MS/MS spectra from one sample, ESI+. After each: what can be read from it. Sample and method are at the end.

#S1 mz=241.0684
strong (over 30%) at m/z 181.047 [C7H10NaO4+ (C2H4O2 lost)] 241.068 [C9H14NaO6+ (precursor)].
medium (5 to 30%) at m/z 60.081 68.915 82.089 91.892 109.855 137.060 [C8H9O2+] 159.065 [C7H11O4+ (C2H3NaO2 lost)] 177.793 182.051 197.013.
weak (up to 5%) at m/z 52.924 68.968.
What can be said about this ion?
[M+Na]+ of C9H14O6; a weak lead is triacetin, CC(=O)OCC(COC(C)=O)OC(C)=O or something close to it. Estimated probability 0.60. tR 2.9 min.
Possible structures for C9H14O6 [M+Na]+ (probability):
  triacetin, CC(=O)OCC(COC(C)=O)OC(C)=O, p=39%
  not listed, p=61%

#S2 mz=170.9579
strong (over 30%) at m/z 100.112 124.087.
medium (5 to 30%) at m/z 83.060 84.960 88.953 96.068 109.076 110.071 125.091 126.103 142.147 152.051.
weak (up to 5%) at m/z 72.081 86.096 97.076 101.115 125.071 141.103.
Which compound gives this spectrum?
Likely inorganic or metal-containing ion. This scan alone may not settle the call. Estimated probability 0.78. tR 0.2 min.

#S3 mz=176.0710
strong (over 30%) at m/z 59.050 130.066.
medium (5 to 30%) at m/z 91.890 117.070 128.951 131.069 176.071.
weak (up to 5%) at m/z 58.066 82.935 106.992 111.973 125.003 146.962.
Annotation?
[M+H]+ of C10H9NO2, probably Indole-3-acetic acid, O=C(O)Cc1c[nH]c2ccccc12. tR 3.1 min.

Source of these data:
Sample origin: Homo sapiens
Mass spectrometer: Q Exactive
Study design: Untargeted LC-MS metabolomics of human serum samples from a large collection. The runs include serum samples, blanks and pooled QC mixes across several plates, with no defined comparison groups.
Sample metadata: material: serum
Data set: U19 T1000 Serum Untargeted Metabolomics
Repository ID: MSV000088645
